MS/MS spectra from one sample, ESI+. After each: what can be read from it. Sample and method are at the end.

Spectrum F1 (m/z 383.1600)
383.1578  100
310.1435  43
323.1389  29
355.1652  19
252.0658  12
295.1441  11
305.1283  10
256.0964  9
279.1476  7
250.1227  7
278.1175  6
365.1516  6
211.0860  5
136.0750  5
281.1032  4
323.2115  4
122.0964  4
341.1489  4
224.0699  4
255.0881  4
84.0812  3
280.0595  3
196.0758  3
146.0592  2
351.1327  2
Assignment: Mass differences fit H2O to 365.1516, CO to 355.1652, C2H4O2 to 323.1389. Low-mass fragments fit 122.0964 C8H12N+, 84.0812 C5H10N+. Retention time: 1.7 min.

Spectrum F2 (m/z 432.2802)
89.0603  100 C4H9O2+ from *CCOCCO
415.2531  55 C18H39O10+
133.0860  42 C6H13O3+ from *CCOCCOCCO
177.1121  11 C8H17O4+ from *CCOCCOCCOCCO
432.2805  6 C18H42NO10+ precursor
87.0445  5 C4H7O2+
Assignment: Likely Nonaethylene glycol, OCCOCCOCCOCCOCCOCCOCCOCCOCCO (C18H38O10, [M+NH4]+). Confidence 0.88. Retention time: 1.3 min.
Ranked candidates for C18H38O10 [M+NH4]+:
  Nonaethylene glycol, OCCOCCOCCOCCOCCOCCOCCOCCOCCO 88%
  other 12%

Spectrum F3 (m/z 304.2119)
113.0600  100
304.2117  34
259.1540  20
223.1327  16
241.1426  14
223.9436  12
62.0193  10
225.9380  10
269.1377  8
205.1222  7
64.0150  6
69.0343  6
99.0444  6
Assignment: Ranked ion formulas (unconfirmed): C15H30NO5+ (58% of fragment height). Under C15H30NO5+: fragment formulas: 259.1540 C13H23O5+, 223.1327 C13H19O3+, 205.1222 C13H17O2+, 113.0600 C6H9O2+, 99.0444 C5H7O2+, 69.0343 C4H5O+. Mass differences fit C2H7N to 259.1540. Retention time: 1.3 min.

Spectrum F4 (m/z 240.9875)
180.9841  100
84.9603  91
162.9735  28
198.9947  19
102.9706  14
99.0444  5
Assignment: Likely inorganic or metal-containing ion. Confidence 0.80. Retention time: 1.5 min.

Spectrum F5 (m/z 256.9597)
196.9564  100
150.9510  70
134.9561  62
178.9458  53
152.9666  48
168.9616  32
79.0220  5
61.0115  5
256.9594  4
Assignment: Likely inorganic or metal-containing ion. Confidence 0.80. Retention time: 1.0 min.

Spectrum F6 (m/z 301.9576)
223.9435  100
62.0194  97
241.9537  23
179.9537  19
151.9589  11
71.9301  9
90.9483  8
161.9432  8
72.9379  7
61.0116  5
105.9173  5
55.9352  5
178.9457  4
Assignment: Likely inorganic or metal-containing ion. Confidence 0.80. Retention time: 1.4 min.

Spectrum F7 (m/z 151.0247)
87.0270  100 C4H7S+
151.0247  23 C5H11OS2+ precursor
88.0348  12
61.0116  6 C2H5S+
58.9958  5 C2H3S+
134.0217  5
Assignment: Tentative composition C5H11OS2+. Confidence 0.57. Retention time: 1.0 min.

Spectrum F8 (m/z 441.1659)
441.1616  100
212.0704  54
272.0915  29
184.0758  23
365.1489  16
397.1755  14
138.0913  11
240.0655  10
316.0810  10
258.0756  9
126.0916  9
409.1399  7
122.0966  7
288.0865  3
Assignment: Ranked ion formulas (unconfirmed): C23H25N2O7+ (94% of fragment height). Top candidate: [M+H]+ of C23H24N2O7. Under C23H25N2O7+: fragment formulas: 409.1399 C22H21N2O6+, 397.1755 C22H25N2O5+, 365.1489 C21H21N2O4+, 316.0810 C16H14NO6+, 288.0865 C15H14NO5+, 272.0915 C15H14NO4+, 258.0756 C14H12NO4+, 240.0655 C14H10NO3+, 212.0704 C13H10NO2+, 184.0758 C12H10NO+, 138.0913 C8H12NO+, 126.0916 C7H12NO+, 122.0966 C8H12N+. Mass differences fit CH4O to 409.1399, CO2 to 397.1755. Retention time: 1.6 min.

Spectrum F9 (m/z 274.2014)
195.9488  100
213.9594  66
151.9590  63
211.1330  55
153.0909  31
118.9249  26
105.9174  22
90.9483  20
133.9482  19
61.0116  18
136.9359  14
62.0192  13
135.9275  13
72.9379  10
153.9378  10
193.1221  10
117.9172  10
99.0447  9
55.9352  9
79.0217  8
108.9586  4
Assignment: Likely inorganic or metal-containing ion. Confidence 0.80. Retention time: 1.5 min.

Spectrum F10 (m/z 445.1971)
445.1964  100 C23H29N2O7+ precursor
427.1864  59 C23H27N2O6+
353.1490  19 C20H21N2O4+
371.1598  18 C20H23N2O5+
415.1498  15 C21H23N2O7+
356.1462  15
220.0966  9 C12H14NO3+
284.1279  9 C17H18NO3+
385.1762  7 C21H25N2O5+
273.1238  7 C15H17N2O3+
282.1128  7 C17H16NO3+
342.1320  6
344.1469  6
368.1737  6
232.0968  5 C13H14NO3+
398.1472  5
355.1289  5 C19H19N2O5+
430.1739  4
325.1542  4 C19H21N2O3+
383.1237  4 C20H19N2O6+
299.1018  3
139.0388  3 C7H7O3+
367.1654  3 C21H23N2O4+
365.1137  3 C20H17N2O5+
Assignment: Tentative composition C23H29N2O7+. Confidence 0.83. Retention time: 1.5 min.

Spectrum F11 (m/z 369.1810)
369.1807  100 C21H25N2O4+ precursor
337.1544  43 C20H21N2O3+
309.1594  40 C19H21N2O2+
208.1331  18 C12H18NO2+
174.0549  12 C10H8NO2+
150.1278  11 C10H16N+
176.0707  10 C10H10NO2+
176.1069  9 C11H14NO+
148.1121  8 C10H14N+
119.0857  8 C9H11+
162.0550  5 C9H8NO2+
293.1640  4
122.0966  4 C8H12N+
266.1174  4 C17H16NO2+
162.0913  4 C10H12NO+
232.0595  3
281.1285  3 C17H17N2O2+
215.0808  3
226.0861  3 C14H12NO2+
107.0859  3 C8H11+
167.1063  2 C10H15O2+
177.0911  2 C11H13O2+
203.0813  2 C11H11N2O2+
148.0393  2 C8H6NO2+
121.1015  2 C9H13+
280.1343  2 C18H18NO2+
135.0812  2 C9H11O+
291.1492  2 C19H19N2O+
Assignment: Likely formula C21H24N2O4 ([M+H]+, ion C21H25N2O4+). Confidence 0.88. Retention time: 1.1 min.

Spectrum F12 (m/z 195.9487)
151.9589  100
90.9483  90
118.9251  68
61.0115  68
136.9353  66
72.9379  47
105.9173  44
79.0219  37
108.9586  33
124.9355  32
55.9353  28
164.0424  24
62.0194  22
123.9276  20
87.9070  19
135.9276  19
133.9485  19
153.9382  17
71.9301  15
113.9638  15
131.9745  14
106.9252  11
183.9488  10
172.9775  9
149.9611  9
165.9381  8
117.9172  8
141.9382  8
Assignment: Likely inorganic or metal-containing ion. Confidence 0.80. Retention time: 1.4 min.

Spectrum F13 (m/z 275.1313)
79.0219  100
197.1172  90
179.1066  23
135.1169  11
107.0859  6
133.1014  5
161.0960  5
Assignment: Ranked ion formulas (unconfirmed): C13H23O4S+ (100% of fragment height). Top candidate: [M+H]+ of C13H22O4S. Under C13H23O4S+: main product ions: 197.1172 C11H17O3+, 179.1066 C11H15O2+, 161.0960 C11H13O+, 135.1169 C10H15+, 133.1014 C10H13+, 107.0859 C8H11+, 79.0219 C2H7OS+. Retention time: 1.7 min.

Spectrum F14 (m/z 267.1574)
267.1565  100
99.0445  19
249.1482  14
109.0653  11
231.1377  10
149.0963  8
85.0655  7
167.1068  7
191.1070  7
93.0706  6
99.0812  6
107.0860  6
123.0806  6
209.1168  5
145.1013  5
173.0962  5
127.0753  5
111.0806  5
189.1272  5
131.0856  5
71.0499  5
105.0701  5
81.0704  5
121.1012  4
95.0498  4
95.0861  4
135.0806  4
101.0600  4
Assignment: Ranked ion formulas (unconfirmed): C13H24NaO4+ (94% of fragment height). Mass differences fit H2O to 249.1482, 2 H2O to 231.1377. Low-mass fragments fit 145.1013 C11H13+, 131.0856 C10H11+, 121.1012 C9H13+, 105.0701 C8H9+, 99.0812 C6H11O+, 99.0445 C5H7O2+, 95.0861 C7H11+, 85.0655 C5H9O+, 81.0704 C6H9+, 71.0499 C4H7O+. Retention time: 1.7 min.

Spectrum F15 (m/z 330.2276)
267.1592  100 C15H23O4+
241.1052  95
127.0755  79 C7H11O2+
330.2275  71 C17H32NO5+ precursor
99.0446  33 C5H7O2+
240.1024  33
249.1478  28
231.1379  25 C15H19O2+
109.0651  23 C7H9O+
167.1068  20 C10H15O2+
181.0842  19
295.1532  18
83.0496  17 C5H7O+
140.1069  14 C8H14NO+
169.0841  14
85.0655  9 C5H9O+
173.0966  9 C12H13O+
312.1785  8
298.1620  7
153.0907  7 C9H13O2+
95.0496  7 C6H7O+
149.0967  7 C10H13O+
171.1158  6
183.1010  6
239.0899  6
180.0811  5
99.0810  5 C6H11O+
253.1408  5
Assignment: Tentative composition C17H32NO5+. Confidence 0.86. Retention time: 1.7 min.
Ranked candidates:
  Arteether, CCOC1OC2OC3(C)CCC4C(C)CCC(C1C)C24OO3 as [M+NH4]+ 21%
  CC(C)C(=O)CCC(=O)NCCOC(CO)CCC(=O)C(C)C as [M+H]+ 3%
  other 76%

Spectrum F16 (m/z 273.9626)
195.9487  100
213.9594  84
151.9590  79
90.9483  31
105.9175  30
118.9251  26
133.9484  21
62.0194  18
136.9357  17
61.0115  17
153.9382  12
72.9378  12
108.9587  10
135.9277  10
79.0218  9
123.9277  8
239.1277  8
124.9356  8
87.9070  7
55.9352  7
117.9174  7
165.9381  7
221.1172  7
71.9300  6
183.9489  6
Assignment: Likely inorganic or metal-containing ion. Confidence 0.80. Retention time: 1.4 min.

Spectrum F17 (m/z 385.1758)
385.1745  100 C21H25N2O5+ precursor
122.0968  14 C8H12N+
160.0758  13 C10H10NO+
376.1691  11
367.1642  10
307.1434  8 C19H19N2O2+
353.1460  6
325.1535  5
158.0597  3 C10H8NO+
376.6703  2
130.0650  1 C9H8N+
367.2039  1
108.0810  1 C7H10N+
174.0548  1 C10H8NO2+
280.0954  1
132.0810  1 C9H10N+
93.0701  1 C7H9+
184.0755  1 C12H10NO+
308.1514  1 C16H22NO5+
148.0752  1 C9H10NO+
279.1496  1 C18H19N2O+
289.1328  1
119.0854  1 C9H11+
110.0965  1 C7H12N+
226.1065  1
144.0806  1 C10H10N+
309.1584  1
292.1299  1
Assignment: Likely formula C21H24N2O5 ([M+H]+, ion C21H25N2O5+). Confidence 0.81. Retention time: 1.5 min.

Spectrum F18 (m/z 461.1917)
443.1810  100 C23H27N2O7+
461.1912  99 C23H29N2O8+ precursor
383.1596  15 C21H23N2O5+
411.1540  11
425.1704  4 C23H25N2O6+
Assignment: Tentative composition C23H29N2O8+. This scan alone may not settle the call. Confidence 0.72. Retention time: 1.3 min.

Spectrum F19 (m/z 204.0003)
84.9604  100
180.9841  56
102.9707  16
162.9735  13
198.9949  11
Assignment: Likely inorganic or metal-containing ion. Confidence 0.80. Retention time: 1.3 min.

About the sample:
Sample origin: Tabernaemontana bovina
Instrument: Q Exactive
Sample metadata: method: Q Exactive, reverse phase C18, ESI positive; extract: ethyl acetate (100%); material: leaves
Data set: sdiv ecometabolomics toydataset
